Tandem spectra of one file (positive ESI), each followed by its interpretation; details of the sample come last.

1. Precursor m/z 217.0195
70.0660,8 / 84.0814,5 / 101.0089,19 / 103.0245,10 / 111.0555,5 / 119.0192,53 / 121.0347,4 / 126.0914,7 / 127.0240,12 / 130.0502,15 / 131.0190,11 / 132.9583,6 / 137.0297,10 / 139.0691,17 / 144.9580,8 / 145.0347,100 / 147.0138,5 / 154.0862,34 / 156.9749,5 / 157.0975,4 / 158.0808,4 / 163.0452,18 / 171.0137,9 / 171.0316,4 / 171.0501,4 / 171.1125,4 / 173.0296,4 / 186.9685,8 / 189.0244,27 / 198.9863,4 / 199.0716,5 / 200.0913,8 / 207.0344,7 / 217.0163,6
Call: Losses from the precursor: CO to 189.0244, C3H2O3 to 131.0190. Energy setting: 27.5.

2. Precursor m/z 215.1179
132.9581,1 / 170.0963,2 (C12H12N+) / 174.1849,1 / 184.0760,1 (C12H10NO+) / 199.0867,4 (C12H11N2O+) / 200.0937,4 / 215.1179,100 (precursor)
Call: Ion C13H15N2O+, likely [M+H]+ of C13H14N2O; structure open. Energy setting: 27.5.

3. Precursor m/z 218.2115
57.0709,3 (C4H9+) / 70.0660,5 (C4H8N+) / 71.0865,2 (C5H11+) / 88.0763,12 (C4H10NO+) / 102.0917,4 (C5H12NO+) / 106.0867,8 (C4H12NO2+) / 160.0759,2 / 174.1855,1 (C10H24NO+) / 186.0918,5 / 187.0987,1 / 200.2010,9 (C12H26NO+) / 218.2115,100 (precursor)
Call: [M+H]+ of C12H27NO2; best candidate, uncertain: 2-[2-hydroxyethyl(octyl)amino]ethanol, CCCCCCCCN(CCO)CCO. Class: Organonitrogen compounds. Energy setting: 27.5.
Ranked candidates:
0.58 2-[2-hydroxyethyl(octyl)amino]ethanol, CCCCCCCCN(CCO)CCO as [M+H]+
0.07 Dodecanoic acid, CCCCCCCCCCCC(=O)O as [M+NH4]+
0.35 something else

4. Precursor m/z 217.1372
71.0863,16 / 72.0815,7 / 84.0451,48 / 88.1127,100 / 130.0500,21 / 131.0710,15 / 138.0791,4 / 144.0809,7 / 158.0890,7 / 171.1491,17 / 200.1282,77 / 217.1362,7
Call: Fragments with one fitting formula: 171.1491 C9H19N2O+, 88.1127 C5H14N+, 84.0451 C4H6NO+. Energy setting: 27.5.

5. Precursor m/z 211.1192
65.0395,5 (C5H5+) / 70.0660,16 (C4H8N+) / 72.0452,19 (C3H6NO+) / 72.0816,43 (C4H10N+) / 81.0705,4 / 97.0768,11 (C5H9N2+) / 100.0507,5 (C3H6N3O+) / 112.0761,6 (C6H10NO+) / 114.0918,100 (C6H12NO+) / 152.0820,92 (C7H10N3O+) / 167.0702,14 (C7H9N3O2+•) / 169.1084,18 (C7H13N4O+) / 211.1196,48 (precursor)
Call: Tentative composition C9H15N4O2+. Energy setting: 27.5.

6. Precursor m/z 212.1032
96.0687,4 / 109.0765,42 (C6H9N2+) / 124.0871,100 (C6H10N3+) / 126.1030,4 / 148.0870,4 / 153.0661,4 (C7H9N2O2+) / 166.0975,34 (C8H12N3O+) / 170.0924,39 (C7H12N3O2+) / 194.0928,8 (C9H12N3O2+) / 212.1031,40 (precursor)
Call: [M+H]+ of C9H13N3O3; best candidate, uncertain: N-Acetyl-1-methyl-histidine, CC(=O)NC(Cc1cn(C)cn1)C(=O)O. Class: Carboxylic acids and derivatives. Energy setting: 27.5.
Ranked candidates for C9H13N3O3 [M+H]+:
0.52 N-Acetyl-1-methyl-histidine, CC(=O)NC(Cc1cn(C)cn1)C(=O)O
0.05 N-Acetyl-3-methylhistidine, CC(=O)NC(Cc1cncn1C)C(=O)O
0.43 something else

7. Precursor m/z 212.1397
55.0551,3 (C4H7+) / 60.0817,9 (C3H10N+) / 70.0659,14 (C4H8N+) / 72.0816,19 (C4H10N+) / 80.0502,3 (C5H6N+) / 84.0564,11 (C3H6N3+) / 84.0815,4 (C5H10N+) / 87.0446,4 (C4H7O2+) / 98.0607,3 (C5H8NO+) / 108.0446,3 (C6H6NO+) / 109.0764,11 (C6H9N2+) / 110.0717,3 (C5H8N3+) / 110.0970,3 (C7H12N+) / 111.0557,11 (C5H7N2O+) / 121.0398,9 / 124.0762,8 (C7H10NO+) / 124.0872,26 (C6H10N3+) / 126.0554,4 (C6H8NO2+) / 126.0917,9 (C7H12NO+) / 138.1027,57 (C7H12N3+) / 153.0662,8 (C7H9N2O2+) / 165.0903,3 / 166.0979,8 (C8H12N3O+) / 170.0923,8 (C7H12N3O2+) / 194.0933,3 / 212.1400,100 (precursor)
Call: Tentative composition C10H18N3O2+. The call may need more than this one scan. Energy setting: 27.5.

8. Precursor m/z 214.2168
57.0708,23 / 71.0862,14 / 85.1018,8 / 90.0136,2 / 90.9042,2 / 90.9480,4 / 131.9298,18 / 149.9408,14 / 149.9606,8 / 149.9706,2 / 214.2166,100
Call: Tentative composition C13H28NO+. The call may need more than this one scan. Energy setting: 27.5.

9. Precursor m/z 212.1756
60.0566,100 / 67.0550,3 / 69.0706,5 (C5H9+) / 71.0499,3 / 84.0562,3 / 85.0655,62 (C5H9O+) / 93.0705,32 (C7H9+) / 95.0861,7 (C7H11+) / 107.0860,22 (C8H11+) / 135.1171,11 (C10H15+) / 167.0702,19 / 168.0737,72 / 169.0887,5 / 184.1122,25 / 194.0978,6 / 194.1656,18 (C11H20N3+) / 197.0838,73 / 212.1762,28 (precursor)
Call: Tentative composition C11H22N3O+. The call may need more than this one scan. Energy setting: 27.5.

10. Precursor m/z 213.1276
88.0761,3 / 121.9574,1 / 130.9333,1 / 167.0707,1 / 171.0808,1 (C12H11O+) / 198.1041,14 (C14H14O+•) / 213.1274,100 (precursor)
Call: Tentative composition C15H17O+. Energy setting: 27.5.
Ranked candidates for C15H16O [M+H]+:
0.20 Pyrocurzerenone, CC1=Cc2c(c(C)cc3occ(C)c23)CC1
0.03 8,8-dimethyl-2,3-dihydrocyclohepta[b][1]benzofuran, CC1(C)C=Cc2oc3c(c2C=C1)=CCCC=3
0.77 something else

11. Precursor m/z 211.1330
55.0552,16 (C4H7+) / 67.0551,16 (C5H7+) / 69.0344,7 (C4H5O+) / 69.0708,8 (C5H9+) / 79.0550,17 (C6H7+) / 81.0343,62 (C5H5O+) / 81.0707,23 (C6H9+) / 83.0499,31 (C5H7O+) / 83.0863,26 (C6H11+) / 91.0549,19 (C7H7+) / 93.0705,15 (C7H9+) / 95.0497,24 (C6H7O+) / 95.0861,15 (C7H11+) / 97.1018,5 (C7H13+) / 105.0704,16 (C8H9+) / 107.0861,10 (C8H11+) / 109.0654,7 (C7H9O+) / 109.1017,22 (C8H13+) / 111.0809,9 (C7H11O+) / 119.0858,16 (C9H11+) / 121.0651,7 (C8H9O+) / 121.1014,8 (C9H13+) / 123.0806,6 (C8H11O+) / 129.0700,9 (C10H9+) / 131.0858,10 (C10H11+) / 133.1013,10 (C10H13+) / 135.1170,16 (C10H15+) / 147.1169,12 (C11H15+) / 149.0598,13 (C9H9O2+) / 149.0960,6 (C10H13O+) / 157.1013,14 (C12H13+) / 167.0704,100 (C9H11O3+) / 175.1118,15 (C12H15O+) / 181.0861,10 (C10H13O3+) / 193.1225,34 (C12H17O2+) / 211.1327,17 (precursor)
Call: Ion C12H19O3+, likely [M+H]+ of C12H18O3; structure open. Energy setting: 27.5.

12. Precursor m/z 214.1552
60.0566,9 / 67.0551,1 / 70.0660,25 (C4H8N+) / 71.0499,8 (C4H7O+) / 72.0815,4 (C4H10N+) / 72.9379,3 / 84.0564,27 (C3H6N3+) / 84.0817,1 / 87.0445,1 / 88.0763,5 (C4H10NO+) / 90.9483,4 / 93.0707,1 (C7H9+) / 95.0860,6 (C7H11+) / 96.0560,1 / 109.1020,1 / 110.0718,5 (C5H8N3+) / 112.0874,3 (C5H10N3+) / 130.0978,34 (C5H12N3O+) / 137.0965,2 (C9H13O+) / 149.9612,8 / 154.1225,3 (C9H16NO+) / 167.9718,3 / 172.1336,3 (C9H18NO2+) / 172.9765,1 / 178.1343,1 / 196.1452,19 (C10H18N3O+) / 214.1553,100 (precursor)
Call: Tentative composition C10H20N3O2+. Energy setting: 27.5.

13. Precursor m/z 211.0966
91.0547,4 (C7H7+) / 93.0705,7 (C7H9+) / 103.0548,5 (C8H7+) / 121.0650,13 (C8H9O+) / 123.0440,3 / 149.0598,26 (C9H9O2+) / 161.0597,3 / 166.0623,5 / 167.0703,100 (C9H11O3+) / 181.0859,23 (C10H13O3+) / 211.0964,4 (precursor)
Call: Tentative composition C11H15O4+. The call may need more than this one scan. Energy setting: 27.5.

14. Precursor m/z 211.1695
55.0551,8 (C4H7+) / 67.0551,13 (C5H7+) / 69.0343,6 (C4H5O+) / 69.0707,10 (C5H9+) / 81.0707,19 (C6H9+) / 83.0500,10 (C5H7O+) / 83.0862,9 (C6H11+) / 85.0654,5 (C5H9O+) / 93.0705,7 (C7H9+) / 95.0861,32 (C7H11+) / 105.0702,5 (C8H9+) / 107.0860,19 (C8H11+) / 109.0653,10 (C7H9O+) / 109.1016,100 (C8H13+) / 119.0858,20 / 121.1016,13 (C9H13+) / 123.0806,13 (C8H11O+) / 123.1170,12 (C9H15+) / 133.1013,20 (C10H13+) / 135.1169,60 (C10H15+) / 137.0962,15 (C9H13O+) / 149.1326,5 (C11H17+) / 151.1119,14 (C10H15O+) / 151.1481,16 (C11H19+) / 153.1277,4 / 165.1636,4 (C12H21+) / 167.0703,43 / 175.1481,23 (C13H19+) / 179.0706,4 / 193.1590,15 (C13H21O+)
Call: Ion C13H23O2+, likely [M+H]+ of C13H22O2; structure open. Energy setting: 27.5.

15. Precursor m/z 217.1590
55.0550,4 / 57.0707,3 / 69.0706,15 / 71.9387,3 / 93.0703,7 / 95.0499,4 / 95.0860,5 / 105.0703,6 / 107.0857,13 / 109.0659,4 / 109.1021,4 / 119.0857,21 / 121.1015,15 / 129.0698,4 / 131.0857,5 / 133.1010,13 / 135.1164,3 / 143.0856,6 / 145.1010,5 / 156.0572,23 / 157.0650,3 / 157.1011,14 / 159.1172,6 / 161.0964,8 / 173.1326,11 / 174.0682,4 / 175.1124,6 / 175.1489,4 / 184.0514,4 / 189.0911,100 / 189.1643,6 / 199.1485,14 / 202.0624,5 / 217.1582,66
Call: The ion is C15H21O+. Energy setting: 27.5.

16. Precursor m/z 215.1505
72.0816,100 (C4H10N+) / 84.0452,5 (C4H6NO+) / 84.0562,7 (C3H6N3+) / 85.0293,10 (C4H5O2+) / 96.0813,8 (C6H10N+) / 98.0713,6 (C4H8N3+) / 102.0552,5 (C4H8NO2+) / 126.0665,5 (C5H8N3O+) / 132.9583,9 / 138.0913,5 (C8H12NO+) / 144.0769,100 (C5H10N3O2+) / 150.9692,5 / 156.1019,13 (C8H14NO2+) / 198.1242,10 (C9H16N3O2+) / 215.1505,84 (precursor)
Call: Ion C9H19N4O2+, likely [M+H]+ of C9H18N4O2; structure open. Energy setting: 27.5.

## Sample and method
Study organism: Selaginella moellendorffii
Mass spectrometer: Q Exactive
Dataset: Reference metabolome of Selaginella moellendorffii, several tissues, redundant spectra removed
